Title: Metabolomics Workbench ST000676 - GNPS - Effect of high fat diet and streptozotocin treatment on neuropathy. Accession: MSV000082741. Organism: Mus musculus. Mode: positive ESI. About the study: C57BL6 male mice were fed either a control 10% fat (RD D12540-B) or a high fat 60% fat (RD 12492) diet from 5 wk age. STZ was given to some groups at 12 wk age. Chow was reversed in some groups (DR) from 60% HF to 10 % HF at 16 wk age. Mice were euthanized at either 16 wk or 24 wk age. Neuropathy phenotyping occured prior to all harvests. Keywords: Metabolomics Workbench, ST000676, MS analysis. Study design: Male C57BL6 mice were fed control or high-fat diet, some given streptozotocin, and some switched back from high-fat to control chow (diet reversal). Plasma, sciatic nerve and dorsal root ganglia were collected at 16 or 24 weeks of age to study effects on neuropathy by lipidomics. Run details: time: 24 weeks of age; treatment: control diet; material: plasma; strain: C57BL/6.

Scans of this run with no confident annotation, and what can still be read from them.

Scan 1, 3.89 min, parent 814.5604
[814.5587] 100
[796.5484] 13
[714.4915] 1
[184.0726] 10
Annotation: Likely the lipid PC 36:4;O2 (C44H80NO10P, [M+H]+). (p = 0.82).
Annotated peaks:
- 184.0726 C5H15NO4P+
- 796.5484 C44H79NO9P+ (loss of H2O)
- 814.5587 C44H81NO10P+ precursor

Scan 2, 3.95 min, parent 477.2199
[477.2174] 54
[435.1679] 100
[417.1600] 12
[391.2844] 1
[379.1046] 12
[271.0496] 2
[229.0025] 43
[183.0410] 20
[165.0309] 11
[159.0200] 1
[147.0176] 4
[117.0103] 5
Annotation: Best ion formula, uncertain: C22H39O7P2+. (p = 0.74).
Annotated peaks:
- 165.0309 C5H10O4P+
- 229.0025 C5H11O6P2+
- 379.1046 C15H25O7P2+ (loss of C7H14)
- 417.1600 C19H31O6P2+ (loss of C3H8O)
- 435.1679 C19H33O7P2+ (loss of C3H6)
- 477.2174 C22H39O7P2+ precursor

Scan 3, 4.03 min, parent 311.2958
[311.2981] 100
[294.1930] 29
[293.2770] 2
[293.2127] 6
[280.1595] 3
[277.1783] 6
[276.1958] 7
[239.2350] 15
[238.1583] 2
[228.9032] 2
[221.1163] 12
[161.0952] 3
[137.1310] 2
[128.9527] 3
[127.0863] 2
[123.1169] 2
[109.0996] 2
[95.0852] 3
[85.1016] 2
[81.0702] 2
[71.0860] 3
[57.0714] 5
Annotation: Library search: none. Formula: undetermined. Low-mass fragments fit 123.1169 C9H15+, 95.0852 C7H11+, 85.1016 C6H13+, 81.0702 C6H9+, 71.0860 C5H11+.

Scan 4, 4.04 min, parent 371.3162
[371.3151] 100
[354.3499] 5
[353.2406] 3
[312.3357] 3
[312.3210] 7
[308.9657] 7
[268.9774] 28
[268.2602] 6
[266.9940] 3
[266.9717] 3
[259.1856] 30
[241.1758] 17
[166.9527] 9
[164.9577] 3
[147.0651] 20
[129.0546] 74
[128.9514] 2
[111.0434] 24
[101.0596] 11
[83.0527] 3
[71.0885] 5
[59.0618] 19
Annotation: Tentatively Di(2-ethylhexyl) adipate, CCCCC(CC)COC(=O)CCCCC(=O)OCC(CC)CCCC (C22H42O4, [M+H]+). Likely class: Fatty Acyls. A better scan would help confirm this. (p = 0.50).
Annotated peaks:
- 101.0596 C5H9O2+
- 111.0434 C6H7O2+
- 129.0546 C6H9O3+
- 147.0651 C6H11O4+
- 371.3151 C22H43O4+ precursor
Chance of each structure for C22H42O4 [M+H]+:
- Di(2-ethylhexyl) adipate, CCCCC(CC)COC(=O)CCCCC(=O)OCC(CC)CCCC: 0.50
- Dioctyl adipate, CCCCCCCCOC(=O)CCCCC(=O)OCCCCCCCC: 0.11
- none of these: 0.39

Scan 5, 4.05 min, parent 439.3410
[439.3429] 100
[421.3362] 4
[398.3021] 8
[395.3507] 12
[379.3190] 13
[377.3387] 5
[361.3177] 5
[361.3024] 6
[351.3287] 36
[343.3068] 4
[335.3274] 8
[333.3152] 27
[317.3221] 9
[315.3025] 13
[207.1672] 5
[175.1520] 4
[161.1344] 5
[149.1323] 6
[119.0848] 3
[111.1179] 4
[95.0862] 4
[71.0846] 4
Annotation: Best ion formula, uncertain: C26H47O5+. A better scan would help confirm this. (p = 0.74).
Annotated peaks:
- 71.0846 C5H11+
- 95.0862 C7H11+
- 119.0848 C9H11+
- 149.1323 C11H17+
- 315.3025 C23H39+ (loss of C3H8O5)
- 333.3152 C23H41O+ (loss of C3H6O4)
- 377.3387 C25H45O2+ (loss of CH2O3)
- 379.3190 C24H43O3+ (loss of C2H4O2)
- 395.3507 C25H47O3+ (loss of CO2)
- 439.3429 C26H47O5+ precursor

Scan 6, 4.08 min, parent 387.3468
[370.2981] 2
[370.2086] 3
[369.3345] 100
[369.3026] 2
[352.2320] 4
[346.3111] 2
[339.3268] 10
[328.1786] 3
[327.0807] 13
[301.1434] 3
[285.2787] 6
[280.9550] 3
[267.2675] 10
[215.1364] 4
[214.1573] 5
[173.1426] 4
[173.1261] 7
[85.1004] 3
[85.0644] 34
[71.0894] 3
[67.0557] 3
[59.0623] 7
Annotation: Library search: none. Tentative formulas, best first: C23H47O4+, score 0.96. If right, neutral C23H46O4, [M+H]+. Assuming C23H47O4+: assigned ions: 369.3345 C23H45O3+, 339.3268 C22H43O2+, 285.2787 C18H37O2+, 267.2675 C18H35O+, 85.0644 C5H9O+. Neutral losses: H2O to 369.3345.

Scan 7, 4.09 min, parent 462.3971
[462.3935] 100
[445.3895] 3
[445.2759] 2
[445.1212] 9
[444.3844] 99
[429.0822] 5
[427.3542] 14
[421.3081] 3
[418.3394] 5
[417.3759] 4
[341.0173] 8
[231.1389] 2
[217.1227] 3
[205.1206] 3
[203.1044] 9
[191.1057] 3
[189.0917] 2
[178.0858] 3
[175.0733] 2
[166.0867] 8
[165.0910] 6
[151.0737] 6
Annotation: Best ion formula, uncertain: C29H52NO3+. (p = 0.67).
Annotated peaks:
- 165.0910 C10H13O2+
- 166.0867 C9H12NO2+
- 427.3542 C29H47O2+ (loss of H2O + NH3)
- 444.3844 C29H50NO2+ (loss of H2O)
- 462.3935 C29H52NO3+ precursor

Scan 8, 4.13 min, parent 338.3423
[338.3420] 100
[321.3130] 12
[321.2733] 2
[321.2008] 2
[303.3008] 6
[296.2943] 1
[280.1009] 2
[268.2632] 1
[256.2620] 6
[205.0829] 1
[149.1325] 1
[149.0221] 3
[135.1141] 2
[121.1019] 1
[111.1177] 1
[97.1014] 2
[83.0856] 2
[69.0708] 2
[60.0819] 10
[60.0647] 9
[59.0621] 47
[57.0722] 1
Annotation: Composition C22H44NO+; not identified further.

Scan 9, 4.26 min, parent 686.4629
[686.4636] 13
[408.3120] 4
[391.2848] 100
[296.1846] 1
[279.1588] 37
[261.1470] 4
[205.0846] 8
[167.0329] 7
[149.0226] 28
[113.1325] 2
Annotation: Best ion formula, uncertain: C40H64NO8+. Another ion of the same compound would help confirm this. (p = 0.78).
Annotated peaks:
- 149.0226 C8H5O3+
- 167.0329 C8H7O4+
- 205.0846 C12H13O3+
- 279.1588 C16H23O4+
- 391.2848 C24H39O4+
- 686.4636 C40H64NO8+ precursor

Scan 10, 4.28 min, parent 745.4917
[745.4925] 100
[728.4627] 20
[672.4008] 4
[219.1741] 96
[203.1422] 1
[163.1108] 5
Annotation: Tentatively CC(C)(C)c1cc(Cn2c(=O)n(Cc3cc(C(C)(C)C)c(O)c(C(C)(C)C)c3)c(=O)n(Cc3cc(C(C)(C)C)c(O)c(C(C)(C)C)c3)c2=O)ccc1O (C44H61N3O6, [M+NH4]+). (p = 0.67).
Annotated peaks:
- 163.1108 C11H15O+
- 219.1741 C15H23O+
- 728.4627 C44H62N3O6+ (loss of NH3)
- 745.4925 C44H65N4O6+ precursor
Chance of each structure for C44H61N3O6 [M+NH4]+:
- CC(C)(C)c1cc(Cn2c(=O)n(Cc3cc(C(C)(C)C)c(O)c(C(C)(C)C)c3)c(=O)n(Cc3cc(C(C)(C)C)c(O)c(C(C)(C)C)c3)c2=O)ccc1O: 0.67
- none of these: 0.33

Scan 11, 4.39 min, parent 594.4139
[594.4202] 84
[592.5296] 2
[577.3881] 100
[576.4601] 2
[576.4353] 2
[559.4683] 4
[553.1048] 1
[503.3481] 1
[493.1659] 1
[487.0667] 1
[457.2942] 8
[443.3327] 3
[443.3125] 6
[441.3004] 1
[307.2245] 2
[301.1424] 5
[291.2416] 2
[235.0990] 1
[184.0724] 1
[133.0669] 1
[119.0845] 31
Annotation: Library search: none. Tentative formulas, best first: C30H61NO8P+, score 0.30; C37H56NO5+, score 0.12.

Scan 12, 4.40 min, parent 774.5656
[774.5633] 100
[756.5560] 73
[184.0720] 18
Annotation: Likely the lipid PC 34:2;O (C42H80NO9P, [M+H]+). (p = 0.75).
Annotated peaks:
- 184.0720 C5H15NO4P+
- 756.5560 C42H79NO8P+ (loss of H2O)
- 774.5633 C42H81NO9P+ precursor

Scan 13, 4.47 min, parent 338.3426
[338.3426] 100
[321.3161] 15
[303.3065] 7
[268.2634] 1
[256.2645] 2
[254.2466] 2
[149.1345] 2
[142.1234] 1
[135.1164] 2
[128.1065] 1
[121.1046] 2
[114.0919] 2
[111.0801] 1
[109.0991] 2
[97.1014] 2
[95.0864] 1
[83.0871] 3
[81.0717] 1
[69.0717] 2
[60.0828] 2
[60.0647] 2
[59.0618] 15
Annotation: Composition C22H44NO+; not identified further.

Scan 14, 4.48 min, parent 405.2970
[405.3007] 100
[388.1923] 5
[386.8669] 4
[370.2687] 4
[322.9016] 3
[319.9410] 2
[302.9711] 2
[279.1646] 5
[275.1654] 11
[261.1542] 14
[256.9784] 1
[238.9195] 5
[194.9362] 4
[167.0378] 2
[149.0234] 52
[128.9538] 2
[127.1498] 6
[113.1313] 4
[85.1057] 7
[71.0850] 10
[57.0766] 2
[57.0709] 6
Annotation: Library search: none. Formula: undetermined. Low-mass fragments fit 113.1313 C8H17+, 71.0850 C5H11+.

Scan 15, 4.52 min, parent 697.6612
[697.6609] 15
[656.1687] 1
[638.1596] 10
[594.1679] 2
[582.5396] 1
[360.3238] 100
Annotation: Best ion formula, uncertain: C44H86N2NaO2+. Another ion of the same compound would help confirm this. (p = 0.83)

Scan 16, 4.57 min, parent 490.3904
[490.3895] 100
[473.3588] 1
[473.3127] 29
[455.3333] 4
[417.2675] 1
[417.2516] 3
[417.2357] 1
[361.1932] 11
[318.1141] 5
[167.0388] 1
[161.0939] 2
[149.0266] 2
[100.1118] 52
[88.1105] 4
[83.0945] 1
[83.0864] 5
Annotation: Best ion formula, uncertain: C30H52NO4+. A better scan would help confirm this. (p = 0.85).
Annotated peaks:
- 83.0864 C6H11+
- 100.1118 C6H14N+
- 490.3895 C30H52NO4+ precursor

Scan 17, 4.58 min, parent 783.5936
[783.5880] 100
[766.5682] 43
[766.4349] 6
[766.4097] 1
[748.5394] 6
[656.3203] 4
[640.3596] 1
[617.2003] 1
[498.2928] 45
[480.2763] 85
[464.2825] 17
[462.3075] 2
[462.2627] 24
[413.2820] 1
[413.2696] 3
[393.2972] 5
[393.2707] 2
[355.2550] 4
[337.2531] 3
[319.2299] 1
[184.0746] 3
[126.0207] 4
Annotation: Likely formula C44H79NO7S ([M+NH4]+, ion C44H83N2O7S+).

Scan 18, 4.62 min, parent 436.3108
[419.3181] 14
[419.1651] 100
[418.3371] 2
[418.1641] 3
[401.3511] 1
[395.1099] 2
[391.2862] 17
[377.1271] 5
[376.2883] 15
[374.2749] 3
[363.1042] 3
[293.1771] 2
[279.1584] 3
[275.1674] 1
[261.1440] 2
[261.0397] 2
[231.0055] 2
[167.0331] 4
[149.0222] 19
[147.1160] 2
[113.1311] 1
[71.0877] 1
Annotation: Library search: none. Formula: undetermined. Neutral losses: CH3NO to 391.2862, C2H4O2 to 376.2883.

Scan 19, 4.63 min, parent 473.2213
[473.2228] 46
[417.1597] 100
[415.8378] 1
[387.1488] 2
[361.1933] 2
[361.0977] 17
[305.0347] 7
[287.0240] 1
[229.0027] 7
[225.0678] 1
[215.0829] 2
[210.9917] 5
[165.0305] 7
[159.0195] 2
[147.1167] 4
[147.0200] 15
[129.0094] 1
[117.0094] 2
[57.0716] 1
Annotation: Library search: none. Tentative formulas, best first: C23H39O6P2+, score 0.09.

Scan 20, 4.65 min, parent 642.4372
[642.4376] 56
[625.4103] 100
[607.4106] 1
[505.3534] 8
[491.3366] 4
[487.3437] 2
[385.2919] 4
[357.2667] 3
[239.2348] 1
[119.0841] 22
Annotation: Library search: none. Tentative formulas, best first: C38H60NO7+, score 0.71. Assuming C38H60NO7+: fragment formulas: 625.4103 C38H57O7+, 505.3534 C30H49O6+, 119.0841 C9H11+. Neutral losses: NH3 to 625.4103.

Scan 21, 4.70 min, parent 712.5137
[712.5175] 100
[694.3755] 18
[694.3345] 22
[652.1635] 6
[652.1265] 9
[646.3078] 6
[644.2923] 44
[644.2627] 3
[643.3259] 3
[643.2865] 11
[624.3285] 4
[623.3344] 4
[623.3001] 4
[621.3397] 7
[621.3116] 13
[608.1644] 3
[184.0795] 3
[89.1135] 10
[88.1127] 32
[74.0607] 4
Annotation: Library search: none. Formula: undetermined. Low-mass fragments fit 88.1127 C5H14N+, 74.0607 C3H8NO+.

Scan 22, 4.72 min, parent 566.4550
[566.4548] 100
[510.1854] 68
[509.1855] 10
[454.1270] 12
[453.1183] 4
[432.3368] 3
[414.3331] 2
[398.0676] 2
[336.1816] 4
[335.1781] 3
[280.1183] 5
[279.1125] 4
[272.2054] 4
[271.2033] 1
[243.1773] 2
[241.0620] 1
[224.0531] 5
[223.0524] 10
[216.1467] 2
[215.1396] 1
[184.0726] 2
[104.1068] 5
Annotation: Best ion formula, uncertain: C30H65NO6P+.
